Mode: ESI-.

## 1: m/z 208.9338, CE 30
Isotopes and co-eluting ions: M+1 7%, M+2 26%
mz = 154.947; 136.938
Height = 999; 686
Likely inorganic or metal-containing ion. A better scan would help confirm this. Estimated probability 0.78. Observed at 9.8 min.

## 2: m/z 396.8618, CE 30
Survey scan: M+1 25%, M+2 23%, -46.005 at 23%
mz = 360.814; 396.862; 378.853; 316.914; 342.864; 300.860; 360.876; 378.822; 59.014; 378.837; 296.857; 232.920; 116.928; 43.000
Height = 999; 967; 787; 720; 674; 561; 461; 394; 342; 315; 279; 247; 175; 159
Likely inorganic or metal-containing ion. A better scan would help confirm this. Estimated probability 0.78. Observed at 9.8 min.

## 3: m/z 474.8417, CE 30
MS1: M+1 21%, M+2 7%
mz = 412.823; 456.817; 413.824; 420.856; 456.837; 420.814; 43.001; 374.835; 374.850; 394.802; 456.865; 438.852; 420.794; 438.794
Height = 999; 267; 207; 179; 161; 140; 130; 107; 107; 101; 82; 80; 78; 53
Likely inorganic or metal-containing ion. A better scan would help confirm this. Estimated probability 0.75. Observed at 9.8 min.

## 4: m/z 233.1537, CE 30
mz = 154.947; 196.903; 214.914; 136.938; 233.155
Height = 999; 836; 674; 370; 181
Likely inorganic or metal-containing ion. Estimated probability 0.80. The spectrum may be mixed. Observed at 9.8 min.

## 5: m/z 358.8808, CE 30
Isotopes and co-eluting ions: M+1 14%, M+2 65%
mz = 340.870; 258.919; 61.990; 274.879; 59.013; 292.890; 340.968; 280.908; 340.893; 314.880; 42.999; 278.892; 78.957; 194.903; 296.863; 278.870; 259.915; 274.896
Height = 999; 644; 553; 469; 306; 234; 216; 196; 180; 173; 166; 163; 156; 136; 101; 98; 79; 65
Likely inorganic or metal-containing ion. Estimated probability 0.80. Observed at 9.8 min.

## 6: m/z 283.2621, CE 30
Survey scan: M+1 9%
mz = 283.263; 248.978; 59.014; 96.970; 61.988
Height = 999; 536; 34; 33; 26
Composition C18H35O2-; not identified further. A better scan would help confirm this. Observed at 9.8 min.

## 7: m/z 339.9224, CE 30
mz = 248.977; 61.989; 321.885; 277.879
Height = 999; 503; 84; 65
Likely inorganic or metal-containing ion. Estimated probability 0.80. Observed at 9.9 min.

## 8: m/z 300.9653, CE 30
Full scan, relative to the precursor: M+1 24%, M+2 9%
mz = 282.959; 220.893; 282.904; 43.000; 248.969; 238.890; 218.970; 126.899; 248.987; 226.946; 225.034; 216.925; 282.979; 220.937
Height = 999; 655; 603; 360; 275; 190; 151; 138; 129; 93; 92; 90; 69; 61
Likely inorganic or metal-containing ion. A better scan would help confirm this. Estimated probability 0.75. Observed at 9.9 min.

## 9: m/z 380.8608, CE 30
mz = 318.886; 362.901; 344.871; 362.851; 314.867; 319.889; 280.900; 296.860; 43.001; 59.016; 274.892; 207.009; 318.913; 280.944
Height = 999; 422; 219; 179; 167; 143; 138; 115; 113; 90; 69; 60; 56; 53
Likely inorganic or metal-containing ion. Estimated probability 0.80. The spectrum may be mixed. Observed at 9.9 min.

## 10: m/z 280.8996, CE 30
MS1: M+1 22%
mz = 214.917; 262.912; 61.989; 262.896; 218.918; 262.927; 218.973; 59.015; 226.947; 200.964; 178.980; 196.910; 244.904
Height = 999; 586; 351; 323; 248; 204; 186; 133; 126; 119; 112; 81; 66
Likely inorganic or metal-containing ion. A better scan would help confirm this. Estimated probability 0.78. Observed at 9.9 min.

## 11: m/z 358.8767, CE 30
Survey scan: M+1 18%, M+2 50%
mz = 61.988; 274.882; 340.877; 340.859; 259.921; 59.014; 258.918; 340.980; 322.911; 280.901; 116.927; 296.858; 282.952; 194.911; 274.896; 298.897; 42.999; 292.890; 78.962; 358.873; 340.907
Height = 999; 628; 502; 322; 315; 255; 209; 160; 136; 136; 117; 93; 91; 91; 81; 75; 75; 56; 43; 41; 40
Likely inorganic or metal-containing ion. Estimated probability 0.80. Observed at 9.9 min.

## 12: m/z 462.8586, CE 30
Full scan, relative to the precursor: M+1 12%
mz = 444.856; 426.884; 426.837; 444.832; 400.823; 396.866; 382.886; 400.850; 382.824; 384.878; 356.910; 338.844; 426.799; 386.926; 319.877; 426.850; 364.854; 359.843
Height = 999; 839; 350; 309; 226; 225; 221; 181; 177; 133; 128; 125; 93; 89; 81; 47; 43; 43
Neutral losses: HCl to 426.884, 2 H2O to 426.837. Observed at 9.9 min.

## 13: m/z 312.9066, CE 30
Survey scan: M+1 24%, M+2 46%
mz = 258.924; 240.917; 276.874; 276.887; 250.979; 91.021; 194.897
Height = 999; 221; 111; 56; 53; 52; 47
Likely inorganic or metal-containing ion. Estimated probability 0.80. Observed at 10.1 min.

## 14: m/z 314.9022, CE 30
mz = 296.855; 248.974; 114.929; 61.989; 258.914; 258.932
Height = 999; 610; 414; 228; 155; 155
Likely inorganic or metal-containing ion. A better scan would help confirm this. Estimated probability 0.78. Observed at 10.2 min.

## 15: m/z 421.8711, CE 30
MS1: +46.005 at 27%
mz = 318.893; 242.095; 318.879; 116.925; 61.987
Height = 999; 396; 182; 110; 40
Likely inorganic or metal-containing ion. A better scan would help confirm this. Estimated probability 0.77. Observed at 10.2 min.

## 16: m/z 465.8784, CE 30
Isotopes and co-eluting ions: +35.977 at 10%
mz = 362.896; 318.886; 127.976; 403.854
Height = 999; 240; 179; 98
Likely inorganic or metal-containing ion. Estimated probability 0.80. Observed at 10.2 min.

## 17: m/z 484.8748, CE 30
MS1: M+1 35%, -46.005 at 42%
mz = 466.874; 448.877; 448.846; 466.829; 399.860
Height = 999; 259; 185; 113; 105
Likely inorganic or metal-containing ion. A better scan would help confirm this. Estimated probability 0.77. Observed at 10.3 min.

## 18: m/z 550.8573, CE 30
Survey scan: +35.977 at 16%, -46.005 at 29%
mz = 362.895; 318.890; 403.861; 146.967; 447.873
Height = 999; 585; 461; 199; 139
Likely inorganic or metal-containing ion. Estimated probability 0.80. Observed at 10.3 min.

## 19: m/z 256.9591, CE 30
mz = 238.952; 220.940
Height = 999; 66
Likely inorganic or metal-containing ion. A better scan would help confirm this. Estimated probability 0.78. The spectrum may be mixed. Observed at 10.4 min.

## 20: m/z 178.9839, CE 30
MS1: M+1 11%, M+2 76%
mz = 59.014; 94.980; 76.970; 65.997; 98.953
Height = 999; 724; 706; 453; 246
Likely inorganic or metal-containing ion. Estimated probability 0.80. Observed at 10.4 min.

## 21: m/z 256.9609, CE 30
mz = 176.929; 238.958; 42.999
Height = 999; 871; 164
Likely inorganic or metal-containing ion. A better scan would help confirm this. Estimated probability 0.78. The spectrum may be mixed. Observed at 10.4 min.

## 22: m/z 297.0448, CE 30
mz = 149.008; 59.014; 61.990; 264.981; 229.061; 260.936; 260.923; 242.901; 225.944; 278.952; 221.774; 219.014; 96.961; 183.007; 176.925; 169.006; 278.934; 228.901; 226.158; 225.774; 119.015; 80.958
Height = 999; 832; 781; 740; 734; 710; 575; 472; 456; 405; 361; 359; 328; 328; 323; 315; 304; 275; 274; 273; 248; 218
Fragments with one fitting formula: 59.014 C2H3O2-. The spectrum may be mixed. Observed at 10.5 min.

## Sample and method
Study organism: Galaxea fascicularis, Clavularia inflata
Mass spectrometer: ABI Sciex 6600 TripleTOF
Preparation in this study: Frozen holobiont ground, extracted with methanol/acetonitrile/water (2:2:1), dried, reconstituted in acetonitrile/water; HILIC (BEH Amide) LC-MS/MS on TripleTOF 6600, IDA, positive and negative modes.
Method: HILIC, negative mode
Time: 72 h
Treatment: control (27 °C)
Material: whole coral holobiont
Sample: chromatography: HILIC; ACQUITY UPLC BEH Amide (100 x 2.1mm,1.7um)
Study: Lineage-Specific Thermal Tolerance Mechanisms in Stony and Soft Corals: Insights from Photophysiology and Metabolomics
